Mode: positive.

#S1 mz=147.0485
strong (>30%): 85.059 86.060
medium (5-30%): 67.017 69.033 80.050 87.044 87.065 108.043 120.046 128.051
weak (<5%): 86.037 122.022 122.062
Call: Ion formula probably C6H11O2S+. This ion alone may not settle the call. Much of the strong signal is not assigned to this ion. Retention time: 0.4 min.

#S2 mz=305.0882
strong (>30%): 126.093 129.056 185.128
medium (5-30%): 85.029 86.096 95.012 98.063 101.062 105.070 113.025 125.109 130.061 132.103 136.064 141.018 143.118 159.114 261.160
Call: Neutral losses: C6H8O6 to 129.056. By mass alone: 126.093 C7H12NO+, 125.109 C7H13N2+, 105.070 C8H9+, 86.096 C5H12N+, 85.029 C4H5O2+. Retention time: 0.8 min.

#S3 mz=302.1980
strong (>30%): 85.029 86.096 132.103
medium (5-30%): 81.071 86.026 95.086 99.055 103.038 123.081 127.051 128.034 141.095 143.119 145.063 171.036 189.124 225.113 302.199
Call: C15H28NO5+; most likely C15H27NO5 as [M+H]+. No structure assigned. Class: Fatty Acyls. Estimated probability 0.90. Retention time: 1.0 min.
Fragment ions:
  m/z 302.199 C15H28NO5+ (precursor)
  m/z 225.113 C12H17O4+ loss of C3H11NO
  m/z 132.103 C6H14NO2+ loss of C9H14O3
  m/z 128.034 C5H6NO3+ loss of C10H22O2
  m/z 123.081 C8H11O+ loss of C7H17NO4
  m/z 95.086 C7H11+
  m/z 86.096 C5H12N+
  m/z 85.029 C4H5O2+
  m/z 81.071 C6H9+

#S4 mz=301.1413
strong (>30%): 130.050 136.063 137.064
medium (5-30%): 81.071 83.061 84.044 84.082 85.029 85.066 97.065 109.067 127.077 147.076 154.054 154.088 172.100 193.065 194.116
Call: Ion formula probably C13H21N2O6+. Estimated probability 0.69. Retention time: 1.1 min.
Fragment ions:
  m/z 136.063 C7H8N2O+•
  m/z 130.050 C5H8NO3+ loss of C8H13NO3
  m/z 127.077 C7H11O2+ loss of C6H10N2O4
  m/z 97.065 C6H9O+
  m/z 85.066 C5H9O+
  m/z 85.029 C4H5O2+
  m/z 84.082 C5H10N+
  m/z 84.044 C4H6NO+
  m/z 83.061 C4H7N2+
  m/z 81.071 C6H9+

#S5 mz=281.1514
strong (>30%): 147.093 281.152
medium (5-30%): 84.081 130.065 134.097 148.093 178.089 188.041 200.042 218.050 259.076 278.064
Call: Ion formula probably C14H21N2O4+. The call may need more than this one scan. Estimated probability 0.69. Retention time: 1.9 min.
Chance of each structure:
  C[N+](C)(C)CC(=O)NC(Cc1ccc(O)cc1)C(=O)O as [M]+, p=30%
  Val-Tyr, CC(C)C(N)C(=O)NC(Cc1ccc(O)cc1)C(=O)O as [M+H]+, p=6%
  other, p=64%
Fragment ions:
  m/z 281.152 C14H21N2O4+ (precursor)
  m/z 178.089 C10H12NO2+ loss of C4H9NO2
  m/z 147.093 C9H11N2+ loss of C5H10O4
  m/z 134.097 C9H12N+ loss of C5H9NO4
  m/z 130.065 C9H8N+ loss of C5H13NO4
  m/z 84.081 C5H10N+ loss of C9H11NO4

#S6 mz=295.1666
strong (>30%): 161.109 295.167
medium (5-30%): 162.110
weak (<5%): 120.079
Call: Ion formula probably C15H23N2O4+. Estimated probability 0.57. Retention time: 2.2 min.
Fragment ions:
  m/z 295.167 C15H23N2O4+ (precursor)
  m/z 161.109 C10H13N2+ loss of C5H10O4

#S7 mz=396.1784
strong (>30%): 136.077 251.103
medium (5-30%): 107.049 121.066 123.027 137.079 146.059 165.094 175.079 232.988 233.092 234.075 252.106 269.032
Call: [M+H]+ of C18H25N3O7; a weak lead is Asp-Tyr-Val, CC(C)C(NC(=O)C(Cc1ccc(O)cc1)NC(=O)C(N)CC(=O)O)C(=O)O or something close to it. Estimated probability 0.65. Retention time: 2.2 min.
Chance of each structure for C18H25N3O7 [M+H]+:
  Asp-Tyr-Val, CC(C)C(NC(=O)C(Cc1ccc(O)cc1)NC(=O)C(N)CC(=O)O)C(=O)O, p=65%
  other, p=35%
Fragment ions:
  m/z 251.103 C12H15N2O4+ loss of C6H11NO3
  m/z 136.077 C8H10NO+
  m/z 121.066 C8H9O+
  m/z 107.049 C7H7O+

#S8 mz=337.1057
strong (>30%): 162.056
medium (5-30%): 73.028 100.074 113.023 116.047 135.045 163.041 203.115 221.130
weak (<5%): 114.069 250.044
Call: Ion formula probably C18H18NaO5+. This ion alone may not settle the call. Much of the strong signal is not assigned to this ion. Retention time: 2.3 min.

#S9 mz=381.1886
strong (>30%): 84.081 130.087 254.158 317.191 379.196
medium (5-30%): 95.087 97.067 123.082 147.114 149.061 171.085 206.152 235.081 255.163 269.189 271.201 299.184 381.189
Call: By mass alone: 130.087 C6H12NO2+, 123.082 C8H11O+, 95.087 C7H11+, 84.081 C5H10N+. Retention time: 2.5 min.

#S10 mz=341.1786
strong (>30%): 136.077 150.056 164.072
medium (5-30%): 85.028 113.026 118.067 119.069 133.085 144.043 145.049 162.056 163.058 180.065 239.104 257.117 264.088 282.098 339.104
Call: By mass alone: 136.077 C8H10NO+. Retention time: 2.7 min.

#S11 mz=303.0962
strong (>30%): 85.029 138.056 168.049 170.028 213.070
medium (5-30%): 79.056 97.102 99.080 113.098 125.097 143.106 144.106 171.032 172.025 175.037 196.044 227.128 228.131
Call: Ion formula probably C13H16N2NaO5+. This ion alone may not settle the call. Retention time: 2.7 min.

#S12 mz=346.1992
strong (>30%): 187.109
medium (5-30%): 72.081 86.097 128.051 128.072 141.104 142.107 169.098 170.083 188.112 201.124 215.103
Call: [M+H]+ of C15H27N3O6; a weak lead is Asp-Val-Leu, CC(C)CC(NC(=O)C(NC(=O)C(N)CC(=O)O)C(C)C)C(=O)O or something close to it. Estimated probability 0.50. Retention time: 2.8 min.
Fragment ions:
  m/z 215.103 C9H15N2O4+ loss of C6H13NO2
  m/z 201.124 C9H17N2O3+ loss of C6H11NO3
  m/z 187.109 C8H15N2O3+ loss of C7H13NO3
  m/z 170.083 C8H12NO3+ loss of C7H16N2O3
  m/z 169.098 C8H13N2O2+ loss of C7H15NO4
  m/z 141.104 C7H13N2O+
  m/z 128.072 C6H10NO2+
  m/z 128.051 C9H6N+
  m/z 86.097 C5H12N+
  m/z 72.081 C4H10N+

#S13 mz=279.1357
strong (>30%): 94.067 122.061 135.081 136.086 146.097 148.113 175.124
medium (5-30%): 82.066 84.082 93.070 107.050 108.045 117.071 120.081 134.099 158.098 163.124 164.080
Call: By mass alone: 158.098 C11H12N+, 148.113 C10H14N+, 146.097 C10H12N+, 120.081 C8H10N+, 117.071 C9H9+, 93.070 C7H9+, 84.082 C5H10N+, 82.066 C5H8N+. Ranked ion formulas (unconfirmed): C14H19N2O4+ (score 0.34, explains 77%). Retention time: 2.8 min.

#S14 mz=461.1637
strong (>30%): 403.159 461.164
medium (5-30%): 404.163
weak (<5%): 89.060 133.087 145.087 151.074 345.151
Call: By mass alone: 89.060 C4H9O2+. Ranked ion formulas (unconfirmed): C22H30NaO7S+ (score 0.14, explains 88%). Retention time: 2.9 min.

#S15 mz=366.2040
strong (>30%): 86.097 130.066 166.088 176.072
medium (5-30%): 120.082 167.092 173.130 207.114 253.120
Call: [M+H]+ of C18H27N3O5; a weak lead is Leu-Ser-Phe, CC(C)CC(N)C(=O)NC(CO)C(=O)NC(Cc1ccccc1)C(=O)O or something close to it. Estimated probability 0.50. Retention time: 2.9 min.
Chance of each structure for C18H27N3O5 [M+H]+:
  Leu-Ser-Phe, CC(C)CC(N)C(=O)NC(CO)C(=O)NC(Cc1ccccc1)C(=O)O, p=15%
  Ile-Ser-Phe, CCC(C)C(N)C(=O)NC(CO)C(=O)NC(Cc1ccccc1)C(=O)O, p=7%
  other, p=78%
Fragment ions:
  m/z 253.120 C12H17N2O4+ loss of C6H11NO
  m/z 207.114 C11H15N2O2+ loss of C7H13NO3
  m/z 176.072 C10H10NO2+ loss of C8H18N2O3
  m/z 173.130 C8H17N2O2+ loss of C10H11NO3
  m/z 166.088 C9H12NO2+
  m/z 130.066 C9H8N+
  m/z 120.082 C8H10N+
  m/z 86.097 C5H12N+

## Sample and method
Organism: Homo sapiens
Acquired on: maXis
Preparation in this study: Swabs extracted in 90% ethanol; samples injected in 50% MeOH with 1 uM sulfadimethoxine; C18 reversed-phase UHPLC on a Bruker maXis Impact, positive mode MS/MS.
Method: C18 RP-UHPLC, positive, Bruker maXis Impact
Treatment: before probiotic supplement
Material: urine
Clinical group: pregnant
Data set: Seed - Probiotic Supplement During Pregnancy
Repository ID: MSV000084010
